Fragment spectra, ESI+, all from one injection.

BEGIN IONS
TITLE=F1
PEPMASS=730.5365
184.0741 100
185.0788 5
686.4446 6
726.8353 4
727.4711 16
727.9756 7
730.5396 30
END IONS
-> C40H77NO8P+; most likely C40H76NO8P as [M+H]+. No structure assigned. A better scan would help confirm this. Observed at 14.6 min.
Assigned peaks: 730.5396 precursor; 184.0741 C5H15NO4P+

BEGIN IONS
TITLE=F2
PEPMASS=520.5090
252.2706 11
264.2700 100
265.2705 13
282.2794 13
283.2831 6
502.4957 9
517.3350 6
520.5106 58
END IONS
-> Ion formula C34H66NO2+; adduct and structure open. Another ion of the same compound would help confirm this. Observed at 13.6 min.

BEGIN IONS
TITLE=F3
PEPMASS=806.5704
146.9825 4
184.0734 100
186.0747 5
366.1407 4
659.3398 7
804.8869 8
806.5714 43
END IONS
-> C46H81NO8P+; most likely C46H80NO8P as [M+H]+. No structure assigned. Observed at 14.7 min.
Assigned peaks: 806.5714 precursor; 184.0734 C5H15NO4P+

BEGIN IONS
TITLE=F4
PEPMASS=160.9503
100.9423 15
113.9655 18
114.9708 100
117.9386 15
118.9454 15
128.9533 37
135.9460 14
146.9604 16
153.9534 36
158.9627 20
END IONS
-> Reads as inorganic or metal-containing ion. Observed at 15.0 min.

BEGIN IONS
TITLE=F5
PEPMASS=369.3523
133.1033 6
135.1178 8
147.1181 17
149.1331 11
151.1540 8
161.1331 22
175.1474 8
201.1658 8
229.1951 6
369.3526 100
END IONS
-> [M+H-H2O]+ of C27H46O; a weak lead is Cholesterol, CC(C)CCCC(C)C1CCC2C3CC=C4CC(O)CCC4(C)C3CCC12C or something close to it. Observed at 13.1 min.

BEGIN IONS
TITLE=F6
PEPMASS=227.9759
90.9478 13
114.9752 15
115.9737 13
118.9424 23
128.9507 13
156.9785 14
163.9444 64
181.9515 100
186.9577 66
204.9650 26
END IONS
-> Reads as inorganic or metal-containing ion. Observed at 15.0 min.

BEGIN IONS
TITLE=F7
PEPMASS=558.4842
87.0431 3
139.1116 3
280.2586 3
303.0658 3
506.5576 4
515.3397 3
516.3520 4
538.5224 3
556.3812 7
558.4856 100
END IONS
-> Ion formula C34H65NNaO3+; adduct and structure open. Another ion of the same compound would help confirm this. Observed at 13.0 min.

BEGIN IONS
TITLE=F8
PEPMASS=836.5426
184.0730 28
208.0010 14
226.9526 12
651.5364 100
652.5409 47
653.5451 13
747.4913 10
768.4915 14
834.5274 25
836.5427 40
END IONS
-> C46H79NO10P+; most likely C46H78NO10P as [M+H]+. No structure assigned. Likely class: Glycerophospholipids. Observed at 14.6 min.
Assigned peaks: 836.5427 precursor; 768.4915 C42H73O10P+•; 651.5364 C43H71O4+ (loss of C3H8NO6P); 208.0010 C5H7NO6P+; 184.0730 C5H15NO4P+

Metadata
Organism: Mus musculus
Mass spectrometer: Bruker impact HD (Q-TOF)
Time: embryonic day 17.5
Material: fetal intestine
Study: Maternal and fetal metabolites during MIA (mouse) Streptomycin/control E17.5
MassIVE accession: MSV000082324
